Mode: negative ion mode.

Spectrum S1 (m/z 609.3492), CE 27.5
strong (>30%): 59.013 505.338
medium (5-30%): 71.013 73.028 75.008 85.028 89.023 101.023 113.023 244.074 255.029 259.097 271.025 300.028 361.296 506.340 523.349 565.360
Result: Precursor loses C3H2O3 to 523.349. Tentative formulas, best first: C30H49N4O9-, score 0.10.

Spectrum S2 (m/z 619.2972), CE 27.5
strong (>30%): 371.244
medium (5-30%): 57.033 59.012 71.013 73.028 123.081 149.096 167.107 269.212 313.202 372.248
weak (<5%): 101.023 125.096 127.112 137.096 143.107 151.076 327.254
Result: Tentative formulas, best first: C30H43N4O10-, score 0.08.

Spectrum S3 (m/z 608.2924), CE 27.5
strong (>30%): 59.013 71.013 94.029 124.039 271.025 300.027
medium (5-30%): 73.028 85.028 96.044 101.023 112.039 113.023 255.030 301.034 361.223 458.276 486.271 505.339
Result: Not annotated.

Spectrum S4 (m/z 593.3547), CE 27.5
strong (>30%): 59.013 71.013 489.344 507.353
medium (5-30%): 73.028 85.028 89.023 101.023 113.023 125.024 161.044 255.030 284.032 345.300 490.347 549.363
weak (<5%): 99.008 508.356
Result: Precursor loses C3H2O3 to 507.353. Tentative formulas, best first: C30H49N4O8-, score 0.10.

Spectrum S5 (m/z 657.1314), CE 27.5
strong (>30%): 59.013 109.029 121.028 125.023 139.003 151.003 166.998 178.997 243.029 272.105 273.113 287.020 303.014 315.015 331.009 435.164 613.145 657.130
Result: Likely formula C27H30O19 ([M-H]-, ion C27H29O19-).
Peaks: 657.130 C27H29O19- precursor; 273.113 C16H17O4-; 272.105 C16H16O4-•; 243.029 C13H7O5-; 125.023 C6H5O3-; 109.029 C6H5O2-

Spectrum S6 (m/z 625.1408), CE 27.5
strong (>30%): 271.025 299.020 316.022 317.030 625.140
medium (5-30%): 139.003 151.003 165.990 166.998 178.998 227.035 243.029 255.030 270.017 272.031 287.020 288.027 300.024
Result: [M-H]- of C27H30O17; probably myricetin-3-rutinoside, CC1OC(OCC2OC(Oc3c(-c4cc(O)c(O)c(O)c4)oc4cc(O)cc(O)c4c3=O)C(O)C(O)C2O)C(O)C(O)C1O or a near isomer. Class: Flavonoids.
Peaks: 625.140 C27H29O17- precursor; 317.030 C15H9O8-; 316.022 C15H8O8-•; 288.027 C14H8O7-•; 243.029 C13H7O5-; 227.035 C13H7O4-

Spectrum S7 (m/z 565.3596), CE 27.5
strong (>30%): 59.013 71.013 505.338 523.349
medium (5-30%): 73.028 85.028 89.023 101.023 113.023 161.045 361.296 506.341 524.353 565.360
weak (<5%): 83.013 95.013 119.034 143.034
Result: Precursor loses C2H2O to 523.349, C2H4O2 to 505.338.

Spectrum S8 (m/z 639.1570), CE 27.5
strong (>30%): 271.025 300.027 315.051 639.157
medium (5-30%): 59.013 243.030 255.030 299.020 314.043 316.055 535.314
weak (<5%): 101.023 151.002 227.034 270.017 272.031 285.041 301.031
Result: Likely formula C28H32O17 ([M-H]-, ion C28H31O17-). Class: Flavonoids.
Chance of each structure for C28H32O17 [M-H]-: Isorhamnetin 3-sophoroside, COc1cc(-c2oc3cc(O)cc(O)c3c(=O)c2OC2OC(CO)C(O)C(O)C2OC2OC(CO)C(O)C(O)C2O)ccc1O: 12%; Isorhamnetin 3-gentiobioside, COc1cc(-c2oc3cc(O)cc(O)c3c(=O)c2OC2OC(COC3OC(CO)C(O)C(O)C3O)C(O)C(O)C2O)ccc1O: 10%; none of these: 78%
Peaks: 639.157 C28H31O17- precursor; 315.051 C16H11O7-; 314.043 C16H10O7-•; 300.027 C15H8O7-•; 243.030 C13H7O5-; 227.034 C13H7O4-

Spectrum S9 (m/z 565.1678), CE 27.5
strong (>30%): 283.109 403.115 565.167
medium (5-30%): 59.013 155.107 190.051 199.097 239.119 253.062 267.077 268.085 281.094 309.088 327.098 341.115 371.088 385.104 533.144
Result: Precursor loses CH4O to 533.144, C6H10O5 to 403.115, C6H12O6 to 385.104.

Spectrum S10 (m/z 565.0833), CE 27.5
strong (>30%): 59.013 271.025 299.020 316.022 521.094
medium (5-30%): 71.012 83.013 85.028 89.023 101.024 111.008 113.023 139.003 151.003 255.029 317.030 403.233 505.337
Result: Likely formula C24H22O16 ([M-H]-, ion C24H21O16-). Class: Flavonoids.
Peaks: 521.094 C23H21O14- (loss of CO2); 317.030 C15H9O8-; 316.022 C15H8O8-•; 101.024 C4H5O3-

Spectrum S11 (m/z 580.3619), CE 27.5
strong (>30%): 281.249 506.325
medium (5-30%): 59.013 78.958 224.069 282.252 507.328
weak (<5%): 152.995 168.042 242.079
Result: A weak lead: LPC 18:1, C26H52NO7P, [M+CH3COO]-.
Peaks: 506.325 C25H49NO7P- (loss of C3H6O2); 281.249 C18H33O2-; 224.069 C7H15NO5P-

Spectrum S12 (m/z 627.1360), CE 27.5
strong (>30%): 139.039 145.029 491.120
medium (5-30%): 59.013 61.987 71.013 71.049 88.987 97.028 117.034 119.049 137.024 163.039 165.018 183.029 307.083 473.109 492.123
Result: Best ion formula, uncertain: C30H27O15-.
Peaks: 491.120 C23H23O12- (loss of C7H4O3); 473.109 C23H21O11- (loss of C7H6O4); 307.083 C15H15O7-; 183.029 C8H7O5-; 165.018 C8H5O4-; 163.039 C9H7O3-; 145.029 C9H5O2-; 139.039 C7H7O3-; 137.024 C7H5O3-

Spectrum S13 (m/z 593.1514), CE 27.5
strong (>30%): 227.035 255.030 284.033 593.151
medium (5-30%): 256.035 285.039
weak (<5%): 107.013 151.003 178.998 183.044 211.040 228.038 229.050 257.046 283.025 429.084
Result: Tentatively kaempferol-3-O-rutinoside, CC1OC(OCC2OC(Oc3c(-c4ccc(O)cc4)oc4cc(O)cc(O)c4c3=O)C(O)C(O)C2O)C(O)C(O)C1O or a related isomer (C27H30O15, [M-H]-). Class: Flavonoids.
Chance of each structure for C27H30O15 [M-H]-: kaempferol-3-O-rutinoside, CC1OC(OCC2OC(Oc3c(-c4ccc(O)cc4)oc4cc(O)cc(O)c4c3=O)C(O)C(O)C2O)C(O)C(O)C1O: 66%; Kaempferol-3-O-glucoside-3''-rhamnoside, CC1OC(OC2C(O)C(CO)OC(Oc3c(-c4ccc(O)cc4)oc4cc(O)cc(O)c4c3=O)C2O)C(O)C(O)C1O: 3%; Kaempferol-7-O-neohesperidoside, CC1OC(OC2C(Oc3c(-c4ccc(O)cc4)oc4cc(O)cc(O)c4c3=O)OC(CO)C(O)C2O)C(O)C(O)C1O: 3%; none of these: 28%
Peaks: 593.151 C27H29O15- precursor; 284.033 C15H8O6-•; 227.035 C13H7O4-

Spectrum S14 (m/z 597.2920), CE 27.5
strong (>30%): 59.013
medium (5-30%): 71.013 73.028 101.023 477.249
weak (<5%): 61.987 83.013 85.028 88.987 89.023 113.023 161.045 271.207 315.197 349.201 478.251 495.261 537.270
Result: Composition C30H45O12-; not identified further.

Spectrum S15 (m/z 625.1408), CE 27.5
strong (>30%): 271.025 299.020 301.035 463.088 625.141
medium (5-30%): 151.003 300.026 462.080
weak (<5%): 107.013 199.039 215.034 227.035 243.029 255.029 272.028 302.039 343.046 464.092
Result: Tentatively q-Gal-glu, O=c1c(OC2OC(CO)C(O)C(O)C2O)c(-c2ccc(O)c(O)c2)oc2cc(OC3OC(CO)C(O)C(O)C3O)cc(O)c12 or a related isomer (C27H30O17, [M-H]-). Class: Flavonoids.
Chance of each structure for C27H30O17 [M-H]-: q-Gal-glu, O=c1c(OC2OC(CO)C(O)C(O)C2O)c(-c2ccc(O)c(O)c2)oc2cc(OC3OC(CO)C(O)C(O)C3O)cc(O)c12: 65%; COC1OC(Oc2cc(O)c3c(=O)c(OC4OC(CO)C(O)C(O)C4O)c(-c4ccc(O)c(O)c4)oc3c2)C(O)C(O)C1O: 4%; none of these: 31%
Peaks: 625.141 C27H29O17- precursor; 463.088 C21H19O12- (loss of C6H10O5); 462.080 C21H18O12-•; 301.035 C15H9O7-; 243.029 C13H7O5-

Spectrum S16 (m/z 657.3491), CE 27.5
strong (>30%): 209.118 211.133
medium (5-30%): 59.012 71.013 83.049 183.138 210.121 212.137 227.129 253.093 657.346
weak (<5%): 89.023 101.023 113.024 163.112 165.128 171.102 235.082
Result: Likely formula C33H54O13 ([M-H]-, ion C33H53O13-).
Peaks: 657.346 C33H53O13- precursor; 253.093 C9H17O8-; 227.129 C12H19O4-; 211.133 C12H19O3-; 209.118 C12H17O3-; 183.138 C11H19O2-; 171.102 C9H15O3-

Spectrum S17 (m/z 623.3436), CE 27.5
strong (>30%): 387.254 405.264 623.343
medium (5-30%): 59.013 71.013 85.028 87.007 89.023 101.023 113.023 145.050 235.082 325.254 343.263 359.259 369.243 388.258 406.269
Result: Tentative formulas, best first: C34H47N4O7-, score 0.19.

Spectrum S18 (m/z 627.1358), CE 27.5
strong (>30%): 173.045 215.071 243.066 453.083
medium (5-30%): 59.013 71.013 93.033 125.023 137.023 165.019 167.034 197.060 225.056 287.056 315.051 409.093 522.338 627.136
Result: Tentatively O=C(C=Cc1cc(O)c(O)c2c(=O)c(O)cc(C3Oc4cc(O)cc(O)c4CC3O)cc12)OC1CC(O)(C(=O)O)CC(O)C1O or a related isomer (C30H28O15, [M-H]-).
Chance of each structure for C30H28O15 [M-H]-: O=C(C=Cc1cc(O)c(O)c2c(=O)c(O)cc(C3Oc4cc(O)cc(O)c4CC3O)cc12)OC1CC(O)(C(=O)O)CC(O)C1O: 18%; none of these: 82%
Peaks: 627.136 C30H27O15- precursor; 453.083 C23H17O10- (loss of C7H10O5); 409.093 C22H17O8-; 315.051 C16H11O7-; 287.056 C15H11O6-; 243.066 C14H11O4-; 225.056 C14H9O3-; 215.071 C13H11O3-; 197.060 C13H9O2-; 173.045 C7H9O5-; 167.034 C8H7O4-; 165.019 C8H5O4-; 137.023 C7H5O3-

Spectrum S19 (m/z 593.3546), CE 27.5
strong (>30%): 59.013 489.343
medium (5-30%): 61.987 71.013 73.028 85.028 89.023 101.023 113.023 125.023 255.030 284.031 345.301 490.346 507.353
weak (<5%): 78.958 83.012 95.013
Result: Precursor loses C3H2O3 to 507.353. Tentative formulas, best first: C30H49N4O8-, score 0.13.

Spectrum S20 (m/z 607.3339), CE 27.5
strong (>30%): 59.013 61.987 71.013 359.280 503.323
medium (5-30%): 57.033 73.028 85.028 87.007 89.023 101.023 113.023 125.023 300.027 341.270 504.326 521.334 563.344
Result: Precursor loses CO2 to 563.344, C3H2O3 to 521.334. Tentative formulas, best first: C30H47N4O9-, score 0.09.

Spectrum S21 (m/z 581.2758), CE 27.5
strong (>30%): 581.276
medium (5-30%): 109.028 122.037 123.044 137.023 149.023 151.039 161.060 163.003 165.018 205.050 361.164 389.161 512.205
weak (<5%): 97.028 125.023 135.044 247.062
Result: Tentative formulas, best first: C34H37N4O5-, score 0.24.

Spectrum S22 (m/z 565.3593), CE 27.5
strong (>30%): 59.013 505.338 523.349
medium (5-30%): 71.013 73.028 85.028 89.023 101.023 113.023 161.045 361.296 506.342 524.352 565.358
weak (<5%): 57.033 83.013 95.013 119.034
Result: Precursor loses C2H2O to 523.349, C2H4O2 to 505.338.

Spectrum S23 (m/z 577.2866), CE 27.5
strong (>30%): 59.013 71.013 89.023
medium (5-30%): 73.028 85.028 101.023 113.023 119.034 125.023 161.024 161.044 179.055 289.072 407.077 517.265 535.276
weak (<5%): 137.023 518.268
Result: Precursor loses C2H2O to 535.276, C2H4O2 to 517.265. Tentative formulas, best first: C28H41N4O9-, score 0.09.

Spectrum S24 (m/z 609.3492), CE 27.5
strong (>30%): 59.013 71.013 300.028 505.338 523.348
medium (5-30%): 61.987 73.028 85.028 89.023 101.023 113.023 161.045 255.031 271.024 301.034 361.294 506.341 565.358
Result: Precursor loses CO2 to 565.358, C3H2O3 to 523.348. Tentative formulas, best first: C30H49N4O9-, score 0.10.

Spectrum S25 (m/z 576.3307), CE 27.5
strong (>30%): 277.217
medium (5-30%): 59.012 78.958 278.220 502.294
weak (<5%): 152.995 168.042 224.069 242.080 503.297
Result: Likely formula C26H48NO7P ([M+CH3COO]-, ion C28H51NO9P-). Class: Glycerophospholipids.
Peaks: 502.294 C25H45NO7P- (loss of C3H6O2); 277.217 C18H29O2-

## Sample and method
Species named by the depositors: Dioscorea bulbifera
MS platform: Q Exactive
Dataset: Reference metabolome of Dioscorea bulbifera, several tissues, redundant spectra removed
